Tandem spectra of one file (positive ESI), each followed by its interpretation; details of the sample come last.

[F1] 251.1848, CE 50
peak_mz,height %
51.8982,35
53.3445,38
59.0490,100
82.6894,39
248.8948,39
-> Tentative composition C12H27O5+. Some main peaks are unassigned, so the spectrum may be mixed. RT 177 s.

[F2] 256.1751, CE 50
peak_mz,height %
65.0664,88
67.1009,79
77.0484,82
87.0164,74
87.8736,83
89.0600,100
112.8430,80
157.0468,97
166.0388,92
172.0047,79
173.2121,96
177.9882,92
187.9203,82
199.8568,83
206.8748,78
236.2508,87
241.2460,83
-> Composition C10H26NO6+; not identified further. Another ion of the same compound would help confirm this. Some main peaks are unassigned, so the spectrum may be mixed. RT 178 s.

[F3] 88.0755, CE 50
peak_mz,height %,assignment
43.0542,14,C3H7+ (loss of CH3NO)
56.5774,10,
70.0651,42,C4H8N+ (loss of H2O)
88.0755,100,C4H10NO+ (precursor)
-> Likely formula C4H9NO ([M+H]+, ion C4H10NO+). A better scan would help confirm this. RT 178 s.
Structure candidates for C4H9NO [M+H]+, most likely first: 3-aminobutan-2-one, CC(=O)C(C)N 0.22; 3-methylazetidin-3-ol, CC1(O)CNC1 0.03; something else 0.75

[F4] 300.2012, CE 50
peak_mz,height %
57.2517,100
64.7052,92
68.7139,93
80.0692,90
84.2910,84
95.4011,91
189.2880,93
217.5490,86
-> Composition C12H30NO7+; not identified further. A better scan would help confirm this. Some main peaks are unassigned, so the spectrum may be mixed. RT 178 s.

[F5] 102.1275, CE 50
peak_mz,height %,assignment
41.6464,4,
50.1866,5,
58.0652,7,C3H8N+ (loss of C3H8)
69.5337,5,
74.0964,13,C4H12N+ (loss of C2H4)
102.1276,100,C6H16N+ (precursor)
-> Likely formula C6H15N ([M+H]+, ion C6H16N+). Likely class: Organonitrogen compounds. RT 178 s.
Structure candidates for C6H15N [M+H]+, most likely first: Triethylamine, CCN(CC)CC 0.45; something else 0.55

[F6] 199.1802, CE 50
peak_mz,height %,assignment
53.5269,24,
67.7843,24,
74.0965,100,C4H12N+
77.2504,23,
-> Likely formula C11H22N2O ([M+H]+, ion C11H23N2O+). A better scan would help confirm this. RT 178 s.
Structure candidates for C11H22N2O [M+H]+, most likely first: 3-cyclohexyl-1,1-diethylurea, CCN(CC)C(=O)NC1CCCCC1 0.39; something else 0.61

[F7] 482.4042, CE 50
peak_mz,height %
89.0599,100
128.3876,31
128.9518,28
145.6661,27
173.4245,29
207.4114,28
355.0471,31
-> Tentative composition C25H56NO7+. A better scan would help confirm this. Some main peaks are unassigned, so the spectrum may be mixed. RT 178 s.

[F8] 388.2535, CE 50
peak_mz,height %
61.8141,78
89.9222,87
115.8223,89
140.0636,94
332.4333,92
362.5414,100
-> Tentative composition C16H38NO9+. A better scan would help confirm this. Some main peaks are unassigned, so the spectrum may be mixed. RT 178 s.

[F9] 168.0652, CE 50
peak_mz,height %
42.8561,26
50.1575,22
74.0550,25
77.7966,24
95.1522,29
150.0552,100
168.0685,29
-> Composition C8H10NO3+; not identified further. A better scan would help confirm this. RT 179 s.

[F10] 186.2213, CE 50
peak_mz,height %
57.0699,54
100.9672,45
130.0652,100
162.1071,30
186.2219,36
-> Tentative composition C12H28N+. Some main peaks are unassigned, so the spectrum may be mixed. The spectrum may be mixed. RT 179 s.

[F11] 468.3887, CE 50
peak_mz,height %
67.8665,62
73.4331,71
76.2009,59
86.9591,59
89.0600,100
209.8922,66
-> Likely formula C24H50O7 ([M+NH4]+, ion C24H54NO7+). Some main peaks are unassigned, so the spectrum may be mixed. RT 179 s.

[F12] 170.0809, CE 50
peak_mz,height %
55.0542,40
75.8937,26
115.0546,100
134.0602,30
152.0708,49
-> Likely formula C8H11NO3 ([M+H]+, ion C8H12NO3+). The spectrum may be mixed. RT 180 s.

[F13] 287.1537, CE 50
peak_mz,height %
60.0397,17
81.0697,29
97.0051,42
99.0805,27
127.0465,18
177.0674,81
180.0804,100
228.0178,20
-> Low-mass fragments fit 99.0805 C6H11O+, 81.0697 C6H9+. No confident formula. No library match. The spectrum may be mixed. RT 180 s.

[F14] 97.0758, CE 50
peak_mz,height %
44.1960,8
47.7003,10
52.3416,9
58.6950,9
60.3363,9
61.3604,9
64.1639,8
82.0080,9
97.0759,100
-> Composition C5H9N2+; not identified further. A better scan would help confirm this. RT 180 s.

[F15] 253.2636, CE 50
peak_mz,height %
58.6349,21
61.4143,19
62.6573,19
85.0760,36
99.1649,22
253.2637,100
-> Tentative composition C16H33N2+. A better scan would help confirm this. RT 180 s.

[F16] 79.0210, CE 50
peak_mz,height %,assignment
42.0337,4,
46.9949,1,
61.0105,10,C2H5S+ (loss of H2O)
62.0184,2,
62.9897,1,
63.9977,21,
79.0211,100,C2H7OS+ (precursor)
-> [M+H]+ of C2H6OS, probably Dimethyl sulfoxide, C[S+](C)[O-]. RT 180 s.
Structure candidates for C2H6OS [M+H]+, most likely first: Dimethyl sulfoxide, C[S+](C)[O-] 0.77; something else 0.23

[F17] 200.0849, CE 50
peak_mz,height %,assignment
54.0340,81,C3H4N+
60.0807,100,C3H10N+
122.2131,20,
141.0119,92,C5H5N2OS+ (loss of C3H9N)
-> Tentative composition C8H14N3OS+. RT 180 s.

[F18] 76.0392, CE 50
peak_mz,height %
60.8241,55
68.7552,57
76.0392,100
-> Tentative composition C2H6NO2+. A better scan would help confirm this. Some main peaks are unassigned, so the spectrum may be mixed. RT 180 s.

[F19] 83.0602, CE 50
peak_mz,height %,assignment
42.0338,100,C2H4N+ (loss of C2H3N)
44.3005,3,
47.0555,2,
54.2197,2,
83.0602,19,C4H7N2+ (precursor)
-> Composition C4H7N2+; not identified further. A better scan would help confirm this. RT 180 s.

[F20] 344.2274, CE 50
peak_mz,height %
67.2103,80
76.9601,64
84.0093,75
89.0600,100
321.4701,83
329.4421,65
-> Tentatively heptaethylene glycol, OCCOCCOCCOCCOCCOCCOCCO (C14H30O8, [M+NH4]+). Some main peaks are unassigned, so the spectrum may be mixed. RT 181 s.

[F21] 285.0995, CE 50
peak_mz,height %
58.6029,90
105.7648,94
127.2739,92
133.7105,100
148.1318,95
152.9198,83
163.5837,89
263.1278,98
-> Composition C14H18KN2O2+; not identified further. Another ion of the same compound would help confirm this. Some main peaks are unassigned, so the spectrum may be mixed. RT 181 s.

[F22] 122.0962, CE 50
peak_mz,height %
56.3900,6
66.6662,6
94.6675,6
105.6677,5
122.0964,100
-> Tentative composition C8H12N+. Another ion of the same compound would help confirm this. RT 181 s.

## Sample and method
Species: Homo sapiens (uninfected)
Instrument: Thermo Orbitrap Exploris 240
Treatment: vehicle (DMSO)
Health: uninfected
Time: 12 h
Material: red blood cells
Run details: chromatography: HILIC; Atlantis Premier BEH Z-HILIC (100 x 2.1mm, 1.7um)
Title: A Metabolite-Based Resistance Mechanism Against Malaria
